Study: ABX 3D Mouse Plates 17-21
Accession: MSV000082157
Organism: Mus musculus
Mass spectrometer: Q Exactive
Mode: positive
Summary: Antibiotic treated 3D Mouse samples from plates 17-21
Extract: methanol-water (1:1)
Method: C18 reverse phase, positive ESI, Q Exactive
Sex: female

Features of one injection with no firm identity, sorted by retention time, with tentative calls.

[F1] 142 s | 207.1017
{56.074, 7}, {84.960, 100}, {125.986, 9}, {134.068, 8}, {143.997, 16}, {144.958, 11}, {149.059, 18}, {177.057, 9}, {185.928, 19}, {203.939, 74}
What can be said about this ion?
Best ion formula, uncertain: C12H15O3+. This ion alone may not settle the call. Some main peaks are unassigned, so the spectrum may be mixed.

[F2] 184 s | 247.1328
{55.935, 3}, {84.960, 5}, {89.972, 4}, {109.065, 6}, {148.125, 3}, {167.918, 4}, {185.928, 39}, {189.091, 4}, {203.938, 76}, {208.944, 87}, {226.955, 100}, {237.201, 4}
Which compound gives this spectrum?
Best ion formula, uncertain: C15H19O3+. This ion alone may not settle the call. Some main peaks are unassigned, so the spectrum may be mixed.

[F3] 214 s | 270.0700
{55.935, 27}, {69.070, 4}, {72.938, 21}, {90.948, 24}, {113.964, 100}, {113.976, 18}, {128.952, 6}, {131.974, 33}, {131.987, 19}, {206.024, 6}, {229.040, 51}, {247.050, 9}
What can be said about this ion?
Likely iron adduct ion: FeC15H18O+. Confidence 0.60.

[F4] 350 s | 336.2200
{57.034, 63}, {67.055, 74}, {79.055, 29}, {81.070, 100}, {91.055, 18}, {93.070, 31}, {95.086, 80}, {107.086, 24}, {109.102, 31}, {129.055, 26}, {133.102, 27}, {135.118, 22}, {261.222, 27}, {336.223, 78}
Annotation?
By mass alone: 133.102 C10H13+, 129.055 C6H9O3+, 109.102 C8H13+, 107.086 C8H11+, 95.086 C7H11+, 93.070 C7H9+, 91.055 C7H7+, 81.070 C6H9+, 79.055 C6H7+, 57.034 C3H5O+.

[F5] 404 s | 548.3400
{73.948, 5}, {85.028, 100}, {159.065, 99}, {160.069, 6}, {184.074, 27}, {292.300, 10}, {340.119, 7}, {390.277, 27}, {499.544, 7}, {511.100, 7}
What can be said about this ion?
By mass alone: 159.065 C7H11O4+, 85.028 C4H5O2+.

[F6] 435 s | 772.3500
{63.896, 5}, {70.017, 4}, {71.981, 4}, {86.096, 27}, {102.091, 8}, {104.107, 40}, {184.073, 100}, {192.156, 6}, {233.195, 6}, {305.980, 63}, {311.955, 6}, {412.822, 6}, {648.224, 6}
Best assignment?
By mass alone: 104.107 C5H14NO+, 86.096 C5H12N+.

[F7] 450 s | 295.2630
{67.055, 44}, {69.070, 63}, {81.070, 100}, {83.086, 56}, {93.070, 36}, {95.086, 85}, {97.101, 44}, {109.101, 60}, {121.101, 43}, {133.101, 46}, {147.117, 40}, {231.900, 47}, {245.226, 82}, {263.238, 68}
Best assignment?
Tentatively the lipid FA 18:1;O methyl ester (C19H36O3, [M+H-H2O]+). Confidence 0.65.
Peaks: m/z 263.238 C18H31O+; m/z 245.226 C18H29+; m/z 147.117 C11H15+; m/z 133.101 C10H13+; m/z 121.101 C9H13+; m/z 109.101 C8H13+; m/z 97.101 C7H13+; m/z 95.086 C7H11+; m/z 93.070 C7H9+; m/z 83.086 C6H11+; m/z 81.070 C6H9+; m/z 69.070 C5H9+; m/z 67.055 C5H7+
